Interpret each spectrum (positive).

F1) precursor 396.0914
# 0-10%
85.0290 [C4H5O2+], 86.0971 [C5H12N+], 95.0865 [C7H11+], 100.0218, 109.1017 [C8H13+], 116.0718, 132.1030 [C6H14NO2+], 135.1179 [C10H15+], 136.0768 [C8H10NO+], 144.0673, 147.1183, 161.1338, 172.0809, 175.1508, 185.0419 [C6H10NaO5+], 201.0724, 203.0549 [C8H11O6+], 213.1083, 213.1261, 216.0290 [C11H6NO4+], 219.0184, 233.0569, 235.0441, 235.1146, 237.0309, 258.0819 [C7H16NO9+], 259.1146, 275.9961 [C6H7NNaO10+], 277.0031, 313.1251, 350.0613 [C14H15NaO9+•], 368.0717 [C14H17NaO10+•]
# 10-30%
234.0373 [C9H9NNaO5+]
# 70-100%
396.0902 [C15H19NNaO10+ precursor]
Assignment: Ion formula probably C15H19NNaO10+. Confidence 0.63. Eluted at 63 s.
Candidates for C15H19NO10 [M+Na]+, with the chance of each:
- DIMBOA + O-Hex, COc1ccc2c(c1)OC(OC1OC(CO)C(O)C(O)C1O)C(=O)N2O 0.26
- none of these 0.74

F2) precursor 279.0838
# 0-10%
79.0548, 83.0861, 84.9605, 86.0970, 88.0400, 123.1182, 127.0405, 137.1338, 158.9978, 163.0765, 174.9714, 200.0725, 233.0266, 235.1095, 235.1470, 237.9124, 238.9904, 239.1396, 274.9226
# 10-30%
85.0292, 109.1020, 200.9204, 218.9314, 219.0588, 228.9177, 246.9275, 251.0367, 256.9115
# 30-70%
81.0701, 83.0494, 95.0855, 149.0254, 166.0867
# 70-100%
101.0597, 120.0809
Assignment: Low-mass fragments fit 120.0809 C8H10N+, 109.1020 C8H13+, 95.0855 C7H11+, 88.0400 C3H6NO2+, 85.0292 C4H5O2+, 83.0861 C6H11+, 81.0701 C6H9+, 79.0548 C6H7+. Possible markers: 120.0809 (phenylalanine immonium). Formula: undetermined. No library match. Eluted at 70 s.

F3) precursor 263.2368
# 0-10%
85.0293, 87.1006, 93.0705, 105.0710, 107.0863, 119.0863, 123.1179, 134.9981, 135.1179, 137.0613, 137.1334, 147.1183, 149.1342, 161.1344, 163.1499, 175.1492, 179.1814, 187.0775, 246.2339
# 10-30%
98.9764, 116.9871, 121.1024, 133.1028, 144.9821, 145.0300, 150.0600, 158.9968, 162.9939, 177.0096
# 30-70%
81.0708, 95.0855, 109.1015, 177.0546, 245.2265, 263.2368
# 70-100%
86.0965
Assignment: Precursor loses H2O to 245.2265. Low-mass fragments fit 137.1334 C10H17+, 135.1179 C10H15+, 123.1179 C9H15+, 119.0863 C9H11+, 109.1015 C8H13+, 107.0863 C8H11+, 105.0710 C8H9+, 95.0855 C7H11+, 93.0705 C7H9+, 81.0708 C6H9+. Formula: undetermined. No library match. Eluted at 75 s.

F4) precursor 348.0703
# 0-10%
84.0452 [C4H6NO+], 84.0818, 90.0558 [C3H8NO2+], 109.1023 [C8H13+], 120.0666 [C4H10NO3+], 130.9066, 168.0668, 173.1308, 187.0048, 187.0203, 195.7684, 205.0664, 304.1327
# 10-30%
86.0974, 201.1265
# 70-100%
186.0162 [C8H5NNaO3+], 348.0698 [C14H15NNaO8+ precursor]
Assignment: C14H15NNaO8+; most likely C14H15NO8 as [M+Na]+. No structure assigned. Another ion of the same compound would help confirm this. Confidence 0.85. Eluted at 72 s.

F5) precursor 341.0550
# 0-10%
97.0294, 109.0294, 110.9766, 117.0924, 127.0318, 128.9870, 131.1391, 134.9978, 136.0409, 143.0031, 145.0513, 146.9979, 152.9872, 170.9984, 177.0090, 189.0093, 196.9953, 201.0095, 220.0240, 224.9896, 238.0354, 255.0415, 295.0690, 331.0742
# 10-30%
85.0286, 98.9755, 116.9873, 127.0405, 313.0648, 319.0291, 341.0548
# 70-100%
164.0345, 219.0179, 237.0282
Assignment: Low-mass fragments fit 97.0294 C5H5O2+, 85.0286 C4H5O2+. Ranked ion formulas (unconfirmed): C12H13N4O6S+ (76% of fragment height). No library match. Eluted at 72 s.

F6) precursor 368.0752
# 0-10%
76.0818, 79.9682, 97.0290 [C5H5O2+], 103.0397 [C4H7O3+], 108.1088, 130.0874 [C6H12NO2+], 158.9762, 171.1030, 177.0556 [C10H9O3+], 242.0372, 257.2510, 281.8799, 327.0202, 351.1688, 368.0772 [C14H19KNO8+ precursor]
# 10-30%
85.0293 [C4H5O2+], 127.0406, 145.0509, 227.1420, 234.9939
# 30-70%
190.0501 [C10H8NO3+], 208.0604 [C10H10NO4+]
# 70-100%
162.0550 [C9H8NO2+]
Assignment: Ion formula probably C14H19KNO8+. Another ion of the same compound would help confirm this. Confidence 0.63. Eluted at 71 s.

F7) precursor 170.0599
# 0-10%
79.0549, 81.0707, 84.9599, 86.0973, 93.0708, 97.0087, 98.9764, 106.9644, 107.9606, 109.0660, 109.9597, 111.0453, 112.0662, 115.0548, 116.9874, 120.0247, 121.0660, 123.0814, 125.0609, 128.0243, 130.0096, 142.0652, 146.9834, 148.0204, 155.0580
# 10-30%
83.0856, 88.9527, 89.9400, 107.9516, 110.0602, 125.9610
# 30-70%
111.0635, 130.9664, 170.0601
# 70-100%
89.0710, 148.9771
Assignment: Ion formula probably C11H8NO+. Another ion of the same compound would help confirm this. Much of the strong signal is not assigned to this ion. Eluted at 65 s.

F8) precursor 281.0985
# 0-10%
81.0708, 83.0864, 85.0291, 95.0865, 97.1014, 109.1025, 120.0657 [C4H10NO3+], 120.0807, 121.0284, 121.1024, 137.0670, 163.0455, 166.0865, 235.1441, 245.2303, 281.1001 [C10H13N6O4+ precursor]
# 70-100%
136.0619 [C5H6N5+], 162.0412 [C6H4N5O+]
Assignment: Tentatively 3-hydroxy-2-(7H-purin-6-ylcarbamoylamino)butanoic acid, CC(O)C(NC(=O)Nc1ncnc2nc[nH]c12)C(=O)O (C10H12N6O4, [M+H]+). Confidence 0.64. Eluted at 64 s.
Candidates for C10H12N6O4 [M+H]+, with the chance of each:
- 3-hydroxy-2-(7H-purin-6-ylcarbamoylamino)butanoic acid, CC(O)C(NC(=O)Nc1ncnc2nc[nH]c12)C(=O)O 0.64
- none of these 0.36

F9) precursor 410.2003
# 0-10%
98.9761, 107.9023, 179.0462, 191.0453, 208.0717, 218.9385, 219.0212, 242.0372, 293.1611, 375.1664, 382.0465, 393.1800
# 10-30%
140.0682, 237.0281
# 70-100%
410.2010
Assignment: Composition C15H33NNaO10+; not identified further. Another ion of the same compound would help confirm this. Eluted at 73 s.

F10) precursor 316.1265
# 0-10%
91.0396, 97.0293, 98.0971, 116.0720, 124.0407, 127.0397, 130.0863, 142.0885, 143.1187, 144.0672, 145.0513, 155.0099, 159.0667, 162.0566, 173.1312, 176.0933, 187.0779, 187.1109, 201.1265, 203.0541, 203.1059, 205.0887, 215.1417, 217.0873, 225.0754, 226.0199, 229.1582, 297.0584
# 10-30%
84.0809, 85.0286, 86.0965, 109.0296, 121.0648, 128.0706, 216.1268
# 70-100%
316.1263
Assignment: Low-mass fragments fit 143.1187 C7H15N2O+, 127.0397 C6H7O3+, 98.0971 C6H12N+, 97.0293 C5H5O2+, 91.0396 C3H7O3+, 86.0965 C5H12N+, 85.0286 C4H5O2+, 84.0809 C5H10N+. Possible markers: 86.0965 (leucine or isoleucine immonium), 84.0809 (lysine or pipecolate immonium). Formula: undetermined. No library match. Eluted at 75 s.

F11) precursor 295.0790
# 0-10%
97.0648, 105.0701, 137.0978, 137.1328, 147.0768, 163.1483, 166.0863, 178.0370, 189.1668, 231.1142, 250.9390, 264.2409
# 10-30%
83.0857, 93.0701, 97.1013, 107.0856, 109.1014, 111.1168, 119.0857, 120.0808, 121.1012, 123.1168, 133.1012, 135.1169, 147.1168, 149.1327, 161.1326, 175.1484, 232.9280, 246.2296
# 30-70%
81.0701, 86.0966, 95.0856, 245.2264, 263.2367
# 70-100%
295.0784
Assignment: Reads as inorganic or metal-containing ion. This scan alone may not settle the call. Confidence 0.78. Eluted at 72 s.

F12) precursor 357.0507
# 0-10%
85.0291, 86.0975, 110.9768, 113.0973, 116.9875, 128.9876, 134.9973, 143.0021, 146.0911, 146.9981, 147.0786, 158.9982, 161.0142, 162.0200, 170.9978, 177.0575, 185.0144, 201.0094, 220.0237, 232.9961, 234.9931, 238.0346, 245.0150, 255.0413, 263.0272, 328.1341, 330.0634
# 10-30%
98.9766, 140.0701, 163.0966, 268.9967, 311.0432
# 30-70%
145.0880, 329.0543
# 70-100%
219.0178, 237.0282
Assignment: Precursor loses CO to 329.0543. Low-mass fragments fit 86.0975 C5H12N+. Ranked ion formulas (unconfirmed): C12H13N4O7S+ (89% of fragment height). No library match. Eluted at 74 s.

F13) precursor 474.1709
# 0-10%
85.0293, 86.0966 [C5H12N+], 127.0405, 132.0460, 140.0702, 172.1107, 190.0531, 208.0607, 259.1188, 284.1173, 302.1299, 327.1285, 345.0714, 345.0913, 354.1712
# 10-30%
162.0551 [C9H8NO2+], 346.1337
# 70-100%
345.1309 [C15H17N6O4+]
Assignment: Tentatively Folinic acid, Nc1nc(=O)c2c([nH]1)NCC(CNc1ccc(C(=O)NC(CCC(=O)O)C(=O)O)cc1)N2C=O or a related isomer (C20H23N7O7, [M+H]+). Confidence 0.54. Eluted at 68 s.
Candidates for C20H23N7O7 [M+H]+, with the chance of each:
- Folinic acid, Nc1nc(=O)c2c([nH]1)NCC(CNc1ccc(C(=O)NC(CCC(=O)O)C(=O)O)cc1)N2C=O 0.35
- 10-Formyltetrahydrofolate, Nc1nc2c(c(=O)[nH]1)NC(CN(C=O)c1ccc(C(=O)NC(CCC(=O)O)C(=O)O)cc1)CN2 0.09
- CN1C(=O)c2nc(N)nc(=O)n2CC1CNc1ccc(C(=O)NC(CCC(=O)O)C(=O)O)cc1 0.03
- none of these 0.53

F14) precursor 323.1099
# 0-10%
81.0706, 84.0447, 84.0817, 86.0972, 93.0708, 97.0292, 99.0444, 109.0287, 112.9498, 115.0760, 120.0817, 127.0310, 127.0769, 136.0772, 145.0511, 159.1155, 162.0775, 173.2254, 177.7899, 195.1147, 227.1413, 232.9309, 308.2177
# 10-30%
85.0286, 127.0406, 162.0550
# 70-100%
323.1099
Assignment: Low-mass fragments fit 120.0817 C8H10N+, 115.0760 C6H11O2+, 97.0292 C5H5O2+, 93.0708 C7H9+, 86.0972 C5H12N+, 85.0286 C4H5O2+, 84.0817 C5H10N+, 84.0447 C4H6NO+, 81.0706 C6H9+. Possible markers: 84.0817 (lysine or pipecolate immonium). Formula: undetermined. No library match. Eluted at 68 s.

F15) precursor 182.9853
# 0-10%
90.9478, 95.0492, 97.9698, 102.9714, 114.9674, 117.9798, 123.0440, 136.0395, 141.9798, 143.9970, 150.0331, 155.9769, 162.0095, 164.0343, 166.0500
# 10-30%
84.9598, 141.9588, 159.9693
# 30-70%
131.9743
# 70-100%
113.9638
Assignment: Reads as inorganic or metal-containing ion. Confidence 0.80. Eluted at 74 s.

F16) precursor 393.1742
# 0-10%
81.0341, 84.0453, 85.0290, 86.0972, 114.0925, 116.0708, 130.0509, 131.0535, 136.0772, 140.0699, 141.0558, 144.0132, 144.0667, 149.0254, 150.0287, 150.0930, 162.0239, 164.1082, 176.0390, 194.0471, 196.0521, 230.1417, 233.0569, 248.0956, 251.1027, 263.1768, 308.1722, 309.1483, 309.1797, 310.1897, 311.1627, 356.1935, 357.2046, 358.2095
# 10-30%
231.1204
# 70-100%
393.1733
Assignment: Ion formula probably C15H30NaO10+. This scan alone may not settle the call. Eluted at 64 s.

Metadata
Species: Zea mays with Bacillus subtilis
Mass spectrometer: Q-Exactive
Preparation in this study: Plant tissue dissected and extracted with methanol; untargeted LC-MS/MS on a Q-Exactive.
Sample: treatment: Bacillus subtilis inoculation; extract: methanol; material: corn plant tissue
Title: Corn-Bacillus Interaction V
